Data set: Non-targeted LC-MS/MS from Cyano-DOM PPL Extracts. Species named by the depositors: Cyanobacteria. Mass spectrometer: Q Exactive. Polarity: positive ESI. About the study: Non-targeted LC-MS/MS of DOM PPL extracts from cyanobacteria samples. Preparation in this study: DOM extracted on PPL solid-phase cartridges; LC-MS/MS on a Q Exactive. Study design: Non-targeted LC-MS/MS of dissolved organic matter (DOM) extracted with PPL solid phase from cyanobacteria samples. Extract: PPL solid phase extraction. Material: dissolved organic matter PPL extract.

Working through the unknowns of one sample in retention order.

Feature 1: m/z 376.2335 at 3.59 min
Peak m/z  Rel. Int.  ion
74.0965  100.0
97.0651  21.9  C6H9O+
109.0651  28.8  C7H9O+
123.0805  33.1  C8H11O+
139.0751  15.5  C8H11O2+
151.0753  16.0  C9H11O2+
169.0860  40.4  C9H13O3+
183.1017  23.3  C10H15O3+
323.1497  15.3
376.2340  68.1  C18H34NO7+ (precursor)
Result: Ion formula probably C18H34NO7+. Estimated probability 0.76.

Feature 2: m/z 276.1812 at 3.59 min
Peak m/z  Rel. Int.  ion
97.0651  29.2  C6H9O+
99.0444  22.9  C5H7O2+
113.0600  50.7  C6H9O2+
115.0755  79.9  C6H11O2+
139.0751  39.2  C8H11O2+
149.0961  31.2  C10H13O+
205.1224  34.6  C13H17O2+ (H9NO3 lost)
223.1329  100.0  C13H19O3+ (2 H2O + NH3 lost)
241.1074  58.9
241.1439  46.7  C13H21O4+ (H2O + NH3 lost)
Result: Ion C13H26NO5+, likely [M+NH4]+ of C13H22O5; structure open. Estimated probability 0.87.

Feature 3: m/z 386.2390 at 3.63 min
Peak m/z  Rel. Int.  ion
74.0965  11.0
87.0443  100.0  C4H7O2+
89.0599  20.7  C4H9O2+
100.1125  4.2
103.0392  3.6
127.0754  3.9
130.1591  44.8
133.0861  14.3  C6H13O3+
173.1329  4.4  C13H17+
369.2123  8.8  C16H33O9+ (NH3 lost)
Result: Ion formula probably C16H36NO9+. Estimated probability 0.79.
